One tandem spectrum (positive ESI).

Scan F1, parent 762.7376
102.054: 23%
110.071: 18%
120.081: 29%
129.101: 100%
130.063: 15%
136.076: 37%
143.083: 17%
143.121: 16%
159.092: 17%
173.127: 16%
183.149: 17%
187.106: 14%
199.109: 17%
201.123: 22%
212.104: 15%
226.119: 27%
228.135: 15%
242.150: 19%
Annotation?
Small ions: 102.054 C4H8NO2+. It comes off at 6.5 min.

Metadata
Organism or sample type: Homo sapiens
MS platform: maXis
Method: aqueous extract, maXis
Material: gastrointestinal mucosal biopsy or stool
Project: Human dataset
